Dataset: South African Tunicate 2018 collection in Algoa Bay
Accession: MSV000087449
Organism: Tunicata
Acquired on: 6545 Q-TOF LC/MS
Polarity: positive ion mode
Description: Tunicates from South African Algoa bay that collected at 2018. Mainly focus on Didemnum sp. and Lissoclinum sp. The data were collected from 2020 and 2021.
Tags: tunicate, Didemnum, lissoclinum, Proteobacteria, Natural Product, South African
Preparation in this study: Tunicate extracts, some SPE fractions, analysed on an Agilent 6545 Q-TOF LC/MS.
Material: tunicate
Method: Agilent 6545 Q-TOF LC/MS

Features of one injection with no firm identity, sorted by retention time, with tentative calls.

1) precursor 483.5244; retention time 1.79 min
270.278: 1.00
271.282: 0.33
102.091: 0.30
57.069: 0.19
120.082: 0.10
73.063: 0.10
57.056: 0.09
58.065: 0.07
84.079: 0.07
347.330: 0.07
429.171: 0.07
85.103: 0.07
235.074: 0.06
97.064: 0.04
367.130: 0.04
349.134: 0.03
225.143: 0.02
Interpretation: Small ions: 58.065 C3H8N+, 57.069 C4H9+. Formula: undetermined. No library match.

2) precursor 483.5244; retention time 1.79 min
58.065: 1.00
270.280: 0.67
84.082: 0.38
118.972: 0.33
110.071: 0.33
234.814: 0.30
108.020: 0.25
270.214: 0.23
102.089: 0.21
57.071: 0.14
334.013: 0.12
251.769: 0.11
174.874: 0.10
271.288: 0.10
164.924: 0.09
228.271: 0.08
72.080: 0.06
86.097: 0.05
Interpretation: Small ions: 72.080 C4H10N+, 58.065 C3H8N+, 57.071 C4H9+. Formula: undetermined. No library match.

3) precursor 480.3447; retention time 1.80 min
104.107: 1.00 "C5H14NO+"
270.279: 0.60 "C17H36NO+"
124.998: 0.26
86.097: 0.26 "C5H12N+"
60.080: 0.15 "C3H10N+"
184.074: 0.11 "C5H15NO4P+"
105.112: 0.10
84.082: 0.08 "C5H10N+"
55.054: 0.05 "C4H7+"
115.076: 0.05 "C6H11O2+"
272.172: 0.05
98.104: 0.05
71.073: 0.04
58.064: 0.04
270.249: 0.03
69.068: 0.03
414.101: 0.03
201.820: 0.03
Interpretation: Likely the lipid LPC O-16:1 (C24H50NO6P, [M+H]+). Estimated probability 0.74.

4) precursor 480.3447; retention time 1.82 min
270.279: 1.00 "C17H36NO+"
104.106: 0.84 "C5H14NO+"
86.096: 0.48 "C5H12N+"
60.081: 0.42 "C3H10N+"
184.073: 0.28 "C5H15NO4P+"
124.998: 0.26
58.065: 0.11 "C3H8N+"
102.090: 0.11 "C5H12NO+"
166.060: 0.09
331.779: 0.08
69.071: 0.07 "C5H9+"
69.045: 0.07
87.097: 0.06
295.078: 0.06
105.111: 0.05
156.918: 0.05
55.055: 0.05 "C4H7+"
171.064: 0.04
Interpretation: Likely the lipid LPC O-16:1 (C24H50NO6P, [M+H]+). Estimated probability 0.74.

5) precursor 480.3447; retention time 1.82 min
104.106: 1.00 "C5H14NO+"
86.097: 0.95 "C5H12N+"
124.999: 0.62 "C2H6O4P+"
58.065: 0.59 "C3H8N+"
60.081: 0.39 "C3H10N+"
98.984: 0.27 "H4O4P+"
57.070: 0.23 "C4H9+"
71.073: 0.22
325.769: 0.17
75.043: 0.16 "C3H7O2+"
70.065: 0.16 "C4H8N+"
55.053: 0.16
105.109: 0.14
166.064: 0.13 "C5H13NO3P+"
74.023: 0.12 "C2H4NO2+"
161.056: 0.11
170.106: 0.10
100.077: 0.09
Interpretation: Tentatively the lipid LPC O-16:1 (C24H51NO6P, [M]+). Estimated probability 0.57.

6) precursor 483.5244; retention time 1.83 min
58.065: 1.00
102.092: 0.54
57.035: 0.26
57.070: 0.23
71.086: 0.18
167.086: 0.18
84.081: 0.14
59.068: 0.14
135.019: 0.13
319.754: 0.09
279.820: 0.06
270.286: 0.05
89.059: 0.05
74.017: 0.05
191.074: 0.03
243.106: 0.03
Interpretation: Tentative formulas, best first: C31H67N2O+ 0.65. Top candidate: [M+H]+ of C31H66N2O. If C31H67N2O+: fragment formulas: 102.092 C5H12NO+, 84.081 C5H10N+, 71.086 C5H11+, 58.065 C3H8N+, 57.070 C4H9+. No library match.

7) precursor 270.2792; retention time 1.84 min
58.065: 1.00 "C3H8N+"
70.065: 0.20 "C4H8N+"
57.069: 0.17 "C4H9+"
57.056: 0.16
84.081: 0.15 "C5H10N+"
167.085: 0.14
55.042: 0.14
58.961: 0.13
77.039: 0.13
169.100: 0.10
55.933: 0.09
97.073: 0.09
68.049: 0.08 "C4H6N+"
85.084: 0.07
142.054: 0.06
80.048: 0.05
52.017: 0.04
134.894: 0.04
Interpretation: Tentative composition C17H36NO+. May be an in-source fragment. Estimated probability 0.89.

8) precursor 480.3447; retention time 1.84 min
270.278: 1.00 "C17H36NO+"
104.107: 0.90 "C5H14NO+"
480.343: 0.36 "C24H51NO6P+ precursor"
184.072: 0.09 "C5H15NO4P+"
105.110: 0.09
86.096: 0.08 "C5H12N+"
166.063: 0.05 "C5H13NO3P+"
73.063: 0.04
164.921: 0.04
228.264: 0.03
279.270: 0.03
403.066: 0.03
422.380: 0.03
328.975: 0.03
97.064: 0.03
226.018: 0.02
362.207: 0.02
406.191: 0.02
Interpretation: Likely the lipid LPC O-16:1 (C24H50NO6P, [M+H]+). Estimated probability 0.78.

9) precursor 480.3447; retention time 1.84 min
104.106: 1.00 "C5H14NO+"
270.278: 0.94 "C17H36NO+"
86.096: 0.54 "C5H12N+"
184.073: 0.31 "C5H15NO4P+"
124.999: 0.27 "C2H6O4P+"
105.110: 0.25
166.062: 0.17 "C5H13NO3P+"
97.101: 0.17 "C7H13+"
57.071: 0.15
60.081: 0.14 "C3H10N+"
58.065: 0.10 "C3H8N+"
294.051: 0.09
84.081: 0.07 "C5H10N+"
55.055: 0.06 "C4H7+"
212.238: 0.05 "C14H30N+"
71.070: 0.05
292.105: 0.04
292.803: 0.04
Interpretation: Likely the lipid LPC O-16:1 (C24H50NO6P, [M+H]+). Estimated probability 0.74.

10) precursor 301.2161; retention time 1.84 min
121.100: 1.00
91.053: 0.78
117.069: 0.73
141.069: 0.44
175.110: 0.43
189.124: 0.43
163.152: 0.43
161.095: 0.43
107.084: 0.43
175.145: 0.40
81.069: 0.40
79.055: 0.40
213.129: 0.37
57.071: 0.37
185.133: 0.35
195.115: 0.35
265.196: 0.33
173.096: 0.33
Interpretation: Ion formula C20H29O2+; adduct and structure open.

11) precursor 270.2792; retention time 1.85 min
270.279: 1.00 "C17H36NO+ precursor"
58.065: 0.22 "C3H8N+"
84.081: 0.13 "C5H10N+"
71.086: 0.09 "C5H11+"
212.236: 0.08 "C14H30N+"
57.070: 0.05 "C4H9+"
72.081: 0.05 "C4H10N+"
102.091: 0.05 "C5H12NO+"
57.033: 0.03 "C3H5O+"
165.126: 0.03
254.109: 0.03
153.993: 0.03
116.052: 0.03
135.056: 0.03
121.100: 0.03
164.871: 0.03
136.084: 0.03
214.255: 0.02
Interpretation: Ion formula C17H36NO+; adduct and structure open. A better scan would help confirm this. Estimated probability 0.98.

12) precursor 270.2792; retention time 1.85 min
58.065: 1.00 "C3H8N+"
84.081: 0.29 "C5H10N+"
68.050: 0.18 "C4H6N+"
57.058: 0.17
81.070: 0.15 "C6H9+"
59.992: 0.15
53.039: 0.14 "C4H5+"
55.017: 0.14 "C3H3O+"
91.054: 0.11
132.902: 0.06
72.081: 0.05 "C4H10N+"
79.053: 0.05 "C6H7+"
106.055: 0.05
226.077: 0.04
79.041: 0.04
56.049: 0.04 "C3H6N+"
62.982: 0.04
175.072: 0.04
Interpretation: Tentative composition C17H36NO+. May be an in-source fragment. Estimated probability 0.75.

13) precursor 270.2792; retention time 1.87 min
58.065: 1.00 "C3H8N+"
56.049: 0.40 "C3H6N+"
84.082: 0.37
105.069: 0.30
88.077: 0.21
70.064: 0.20 "C4H8N+"
69.071: 0.19 "C5H9+"
72.081: 0.19 "C4H10N+"
57.058: 0.18
72.937: 0.18
128.061: 0.16
116.063: 0.14
51.939: 0.12
77.006: 0.10
57.070: 0.08 "C4H9+"
127.055: 0.08
91.054: 0.07
171.105: 0.06
Interpretation: Tentative composition C17H36NO+. May be an in-source fragment. Estimated probability 0.86.

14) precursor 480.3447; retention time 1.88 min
270.279: 1.00 "C17H36NO+"
104.107: 0.97 "C5H14NO+"
480.342: 0.18 "C24H51NO6P+ precursor"
86.096: 0.07 "C5H12N+"
124.997: 0.06
105.110: 0.06
271.272: 0.05
121.103: 0.04
364.954: 0.04
87.100: 0.03
184.072: 0.03
90.976: 0.03
424.217: 0.02
117.110: 0.02
Interpretation: Likely the lipid LPC O-16:1 (C24H50NO6P, [M+H]+). Estimated probability 0.79.

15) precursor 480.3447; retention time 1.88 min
270.279: 1.00 "C17H36NO+"
104.107: 0.82 "C5H14NO+"
86.096: 0.45 "C5H12N+"
184.072: 0.35
166.061: 0.25
60.082: 0.25 "C3H10N+"
124.999: 0.20
58.065: 0.17 "C3H8N+"
84.081: 0.15 "C5H10N+"
102.091: 0.12 "C5H12NO+"
57.033: 0.11 "C3H5O+"
98.984: 0.11 "H4O4P+"
186.077: 0.09
221.127: 0.09
228.267: 0.09
378.786: 0.07
97.098: 0.06
185.073: 0.06
Interpretation: Likely the lipid LPC O-16:1 (C24H50NO6P, [M+H]+). Estimated probability 0.73.

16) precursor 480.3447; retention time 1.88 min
60.080: 1.00 "C3H10N+"
124.999: 0.92 "C2H6O4P+"
104.107: 0.88 "C5H14NO+"
86.097: 0.63 "C5H12N+"
71.086: 0.47 "C5H11+"
166.062: 0.35 "C5H13NO3P+"
57.070: 0.35 "C4H9+"
84.080: 0.34
72.081: 0.24 "C4H10N+"
58.065: 0.23 "C3H8N+"
83.087: 0.18
56.050: 0.16 "C3H6N+"
98.984: 0.16 "H4O4P+"
57.059: 0.14
209.869: 0.13
62.963: 0.12
55.055: 0.11 "C4H7+"
77.037: 0.10
Interpretation: C24H51NO6P+; most likely C24H50NO6P as [M+H]+. No structure assigned. Likely class: Glycerophospholipids. Estimated probability 0.82.

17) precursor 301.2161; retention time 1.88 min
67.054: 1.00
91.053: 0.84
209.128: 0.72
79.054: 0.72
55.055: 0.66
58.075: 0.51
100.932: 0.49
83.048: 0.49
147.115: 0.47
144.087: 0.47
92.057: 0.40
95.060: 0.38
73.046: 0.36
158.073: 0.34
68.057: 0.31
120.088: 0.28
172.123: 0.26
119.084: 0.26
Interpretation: Ion formula C20H29O2+; adduct and structure open. Much of the strong signal is not assigned to this ion.

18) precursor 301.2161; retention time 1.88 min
91.054: 1.00 "C7H7+"
79.054: 0.48 "C6H7+"
129.070: 0.35 "C10H9+"
80.062: 0.28
119.083: 0.28
93.068: 0.28
68.055: 0.26
67.053: 0.19 "C5H7+"
77.038: 0.17 "C6H5+"
134.071: 0.17
115.054: 0.16 "C9H7+"
117.069: 0.16
54.984: 0.15
78.044: 0.14
128.043: 0.14
131.087: 0.13
132.902: 0.09
166.038: 0.09
Interpretation: C20H29O2+; most likely C20H28O2 as [M+H]+. No structure assigned. Estimated probability 0.80.
Candidates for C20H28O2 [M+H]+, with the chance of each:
- Etynodiol, C#CC1(O)CCC2C3CCC4=CC(O)CCC4C3CCC21C 29%
- Methandrostenolone, CC12C=CC(=O)C=C1CCC1C2CCC2(C)C1CCC2(C)O 6%
- not listed 65%

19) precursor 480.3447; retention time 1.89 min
270.279: 1.00 "C17H36NO+"
104.106: 0.64 "C5H14NO+"
480.344: 0.26 "C24H51NO6P+ precursor"
184.074: 0.12 "C5H15NO4P+"
61.085: 0.05
271.284: 0.04
106.111: 0.04
441.802: 0.04
88.038: 0.04
442.797: 0.03
116.106: 0.02
367.801: 0.02
439.814: 0.02
Interpretation: Likely the lipid LPC O-16:1 (C24H50NO6P, [M+H]+). Estimated probability 0.77.

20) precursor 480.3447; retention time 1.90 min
58.065: 1.00 "C3H8N+"
86.097: 0.63 "C5H12N+"
104.106: 0.43 "C5H14NO+"
71.072: 0.36
60.082: 0.32
124.998: 0.32
98.984: 0.30 "H4O4P+"
84.081: 0.30 "C5H10N+"
270.278: 0.27 "C17H36NO+"
57.069: 0.21 "C4H9+"
116.961: 0.14 "C2NO3P+•"
293.041: 0.12
149.024: 0.10 "C8H5O3+"
228.266: 0.09
357.092: 0.09
93.069: 0.08
105.110: 0.07
293.115: 0.07
Interpretation: Tentatively the lipid LPC O-16:1 (C24H51NO6P, [M]+). Estimated probability 0.59.

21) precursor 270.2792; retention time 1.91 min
58.066: 1.00 "C3H8N+"
84.080: 0.21 "C5H10N+"
57.069: 0.18 "C4H9+"
97.075: 0.14
77.037: 0.13
67.029: 0.12
56.047: 0.11
57.058: 0.11
67.933: 0.10
70.064: 0.08 "C4H8N+"
153.071: 0.05
135.091: 0.05
93.041: 0.04
94.039: 0.04
Interpretation: C17H36NO+; most likely C17H36NO as [M]+. No structure assigned. A better scan would help confirm this. Estimated probability 0.83.
Candidates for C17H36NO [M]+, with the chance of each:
- dodecyl-[(E)-3-hydroxyprop-1-enyl]-dimethylazanium, CCCCCCCCCCCC[N+](C)(C)C=CCO 24%
- dodecyl-dimethyl-(oxiran-2-ylmethyl)azanium, CCCCCCCCCCCC[N+](C)(C)CC1CO1 9%
- dodecyl-dimethyl-(2-oxopropyl)azanium, CCCCCCCCCCCC[N+](C)(C)CC(C)=O 3%
- not listed 64%

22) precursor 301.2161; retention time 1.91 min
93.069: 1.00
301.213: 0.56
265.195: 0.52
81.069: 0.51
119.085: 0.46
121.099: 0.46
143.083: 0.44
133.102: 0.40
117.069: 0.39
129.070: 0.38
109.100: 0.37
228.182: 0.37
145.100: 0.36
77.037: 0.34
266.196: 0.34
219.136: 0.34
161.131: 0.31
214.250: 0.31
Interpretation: Precursor loses 2 H2O to 265.195. Tentative formulas, best first: C20H29O2+ 0.69. If C20H29O2+: fragment formulas: 265.195 C20H25+, 133.102 C10H13+, 129.070 C10H9+, 119.085 C9H11+, 117.069 C9H9+, 109.100 C8H13+, 93.069 C7H9+, 81.069 C6H9+. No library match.

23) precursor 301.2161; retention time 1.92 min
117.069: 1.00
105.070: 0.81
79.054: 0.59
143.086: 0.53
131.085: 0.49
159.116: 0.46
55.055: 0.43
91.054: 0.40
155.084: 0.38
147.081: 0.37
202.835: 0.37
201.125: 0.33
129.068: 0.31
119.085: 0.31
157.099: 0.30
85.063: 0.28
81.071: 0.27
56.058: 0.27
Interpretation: Ion formula C20H29O2+; adduct and structure open.

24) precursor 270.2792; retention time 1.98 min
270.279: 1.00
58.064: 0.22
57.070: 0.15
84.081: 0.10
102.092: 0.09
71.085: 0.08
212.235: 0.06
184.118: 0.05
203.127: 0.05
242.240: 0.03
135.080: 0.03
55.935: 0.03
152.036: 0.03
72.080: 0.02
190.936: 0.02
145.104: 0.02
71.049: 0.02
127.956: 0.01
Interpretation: Tentative composition C17H36NO+. A better scan would help confirm this.

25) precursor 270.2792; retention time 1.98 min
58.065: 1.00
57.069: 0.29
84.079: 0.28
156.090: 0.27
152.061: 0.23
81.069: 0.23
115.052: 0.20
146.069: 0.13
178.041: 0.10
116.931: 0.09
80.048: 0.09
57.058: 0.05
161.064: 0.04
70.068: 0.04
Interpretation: Tentative composition C17H36NO+.
